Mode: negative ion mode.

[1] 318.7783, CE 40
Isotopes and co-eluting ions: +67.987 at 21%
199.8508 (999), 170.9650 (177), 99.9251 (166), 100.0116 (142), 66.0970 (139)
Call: Likely inorganic or metal-containing ion. (p = 0.65). Retention time: 14.2 min.

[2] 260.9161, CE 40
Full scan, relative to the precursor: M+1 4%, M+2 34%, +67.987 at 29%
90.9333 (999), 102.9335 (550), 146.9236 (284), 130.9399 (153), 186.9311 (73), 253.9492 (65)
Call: Likely inorganic or metal-containing ion. (p = 0.80). Retention time: 14.4 min.

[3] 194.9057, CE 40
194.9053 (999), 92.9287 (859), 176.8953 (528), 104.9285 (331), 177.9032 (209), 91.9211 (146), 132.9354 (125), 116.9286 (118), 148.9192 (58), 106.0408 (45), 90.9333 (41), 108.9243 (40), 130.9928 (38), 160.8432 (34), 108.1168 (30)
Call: Likely inorganic or metal-containing ion. (p = 0.80) The spectrum may be mixed. Retention time: 14.4 min.

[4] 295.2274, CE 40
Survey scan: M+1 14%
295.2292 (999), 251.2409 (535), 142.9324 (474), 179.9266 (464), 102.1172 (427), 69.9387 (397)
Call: Tentative composition C18H31O3-. A better scan would help confirm this. Some main peaks are unassigned, so the spectrum may be mixed. Retention time: 14.6 min.

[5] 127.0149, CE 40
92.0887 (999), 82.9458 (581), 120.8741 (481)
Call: Tentative composition C4H3N2O3-. Some main peaks are unassigned, so the spectrum may be mixed. Retention time: 14.8 min.

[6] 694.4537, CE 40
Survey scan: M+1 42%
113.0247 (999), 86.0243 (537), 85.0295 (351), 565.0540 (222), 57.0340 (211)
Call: Formula candidates: C38H64NO10-, score 0.87. If right, neutral C38H65NO10, [M-H]-. If C38H64NO10-: fragments: 113.0247 C5H5O3-, 86.0243 C3H4NO2-, 85.0295 C4H5O2-, 57.0340 C3H5O-. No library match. Retention time: 14.9 min.

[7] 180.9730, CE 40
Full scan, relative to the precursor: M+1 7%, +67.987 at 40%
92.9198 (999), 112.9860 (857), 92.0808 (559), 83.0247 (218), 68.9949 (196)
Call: Tentative composition C3HF3NaO4-. Another ion of the same compound would help confirm this. Some main peaks are unassigned, so the spectrum may be mixed. Retention time: 14.9 min.

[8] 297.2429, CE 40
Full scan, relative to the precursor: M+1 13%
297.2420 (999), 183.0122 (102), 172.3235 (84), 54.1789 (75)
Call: Tentative composition C18H33O3-. A better scan would help confirm this. Retention time: 15.0 min.

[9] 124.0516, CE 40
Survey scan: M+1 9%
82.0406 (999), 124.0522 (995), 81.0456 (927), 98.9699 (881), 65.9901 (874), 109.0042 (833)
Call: Likely formula C5H7N3O ([M-H]-, ion C5H6N3O-). Retention time: 15.0 min.

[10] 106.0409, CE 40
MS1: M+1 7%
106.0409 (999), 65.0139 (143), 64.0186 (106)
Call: Likely formula C5H5N3 ([M-H]-, ion C5H4N3-). (p = 0.98). Retention time: 15.1 min.
Annotated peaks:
  m/z 106.0409 precursor
  m/z 65.0139 C3HN2- loss of C2H3N
  m/z 64.0186 C4H2N- loss of CH2N2
Structure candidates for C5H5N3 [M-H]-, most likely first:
  2-(1-aminoethylidene)propanedinitrile, CC(N)=C(C#N)C#N: 0.06
  CC(CC#N)=NC#N (in silico): 0.05
  something else: 0.89

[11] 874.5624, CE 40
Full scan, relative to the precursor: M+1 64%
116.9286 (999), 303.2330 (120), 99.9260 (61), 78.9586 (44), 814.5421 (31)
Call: Tentative composition C49H81NO10P-. Some main peaks are unassigned, so the spectrum may be mixed. Retention time: 15.1 min.

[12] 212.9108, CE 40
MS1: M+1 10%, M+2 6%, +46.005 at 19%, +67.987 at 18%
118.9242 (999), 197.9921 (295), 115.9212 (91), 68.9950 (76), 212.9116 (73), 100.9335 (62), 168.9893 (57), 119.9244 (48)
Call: Likely inorganic or metal-containing ion. (p = 0.80). Retention time: 15.3 min.

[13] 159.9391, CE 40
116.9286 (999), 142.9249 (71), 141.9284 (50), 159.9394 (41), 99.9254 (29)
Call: Likely inorganic or metal-containing ion. (p = 0.80). Retention time: 15.4 min.

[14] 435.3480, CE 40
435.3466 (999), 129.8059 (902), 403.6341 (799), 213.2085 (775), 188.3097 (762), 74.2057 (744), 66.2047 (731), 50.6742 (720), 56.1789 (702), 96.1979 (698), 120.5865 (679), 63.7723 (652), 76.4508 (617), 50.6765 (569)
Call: Ion formula C27H47O4-; adduct and structure open. A better scan would help confirm this. Some main peaks are unassigned, so the spectrum may be mixed. Retention time: 15.5 min.

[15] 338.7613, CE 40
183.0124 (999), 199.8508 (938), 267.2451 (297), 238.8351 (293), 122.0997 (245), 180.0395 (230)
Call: Likely inorganic or metal-containing ion. (p = 0.80). Retention time: 15.6 min.

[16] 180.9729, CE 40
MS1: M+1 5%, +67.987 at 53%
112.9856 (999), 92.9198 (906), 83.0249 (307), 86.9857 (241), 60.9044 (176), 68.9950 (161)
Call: Likely inorganic or metal-containing ion. (p = 0.80). Retention time: 15.6 min.

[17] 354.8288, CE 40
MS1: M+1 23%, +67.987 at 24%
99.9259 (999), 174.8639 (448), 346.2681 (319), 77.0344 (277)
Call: Likely inorganic or metal-containing ion. (p = 0.65). Retention time: 15.6 min.

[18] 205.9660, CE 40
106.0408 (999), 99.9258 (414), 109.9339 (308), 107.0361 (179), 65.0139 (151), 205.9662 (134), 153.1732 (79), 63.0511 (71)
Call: No formula scored well. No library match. Retention time: 15.7 min.

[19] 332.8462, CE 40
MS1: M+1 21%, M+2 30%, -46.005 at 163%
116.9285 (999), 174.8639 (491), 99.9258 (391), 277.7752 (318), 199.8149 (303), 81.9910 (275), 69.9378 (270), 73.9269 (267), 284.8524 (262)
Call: Likely inorganic or metal-containing ion. (p = 0.65). Retention time: 15.7 min.

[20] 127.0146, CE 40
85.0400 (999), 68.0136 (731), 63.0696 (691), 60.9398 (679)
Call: Tentative composition C4H3N2O3-. A better scan would help confirm this. Retention time: 15.7 min.

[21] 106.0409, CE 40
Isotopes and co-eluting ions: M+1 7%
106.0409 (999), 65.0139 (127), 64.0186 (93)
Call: Likely formula C5H5N3 ([M-H]-, ion C5H4N3-). (p = 0.98). Retention time: 16.0 min.
Annotated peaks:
  m/z 106.0409 precursor
  m/z 65.0139 C3HN2- loss of C2H3N
  m/z 64.0186 C4H2N- loss of CH2N2
Structure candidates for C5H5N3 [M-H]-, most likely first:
  2-(1-aminoethylidene)propanedinitrile, CC(N)=C(C#N)C#N: 0.06
  CC(CC#N)=NC#N (in silico): 0.05
  something else: 0.89

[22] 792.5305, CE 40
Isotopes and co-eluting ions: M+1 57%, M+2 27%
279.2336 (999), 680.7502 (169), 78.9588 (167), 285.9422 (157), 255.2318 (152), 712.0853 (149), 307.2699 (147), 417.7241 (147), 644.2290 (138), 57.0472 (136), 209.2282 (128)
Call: A weak lead: PC 34:2, C42H80NO8P, [M+Cl]-. (p = 0.61). Retention time: 16.0 min.
Annotated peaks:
  m/z 279.2336 C18H31O2-
  m/z 209.2282 C15H29-

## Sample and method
Species: Canis lupus familiaris
Mass spectrometer: Thermo Q Exactive Orbitrap
Study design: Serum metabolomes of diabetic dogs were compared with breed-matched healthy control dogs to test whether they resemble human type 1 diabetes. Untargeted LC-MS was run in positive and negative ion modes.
Material: serum
This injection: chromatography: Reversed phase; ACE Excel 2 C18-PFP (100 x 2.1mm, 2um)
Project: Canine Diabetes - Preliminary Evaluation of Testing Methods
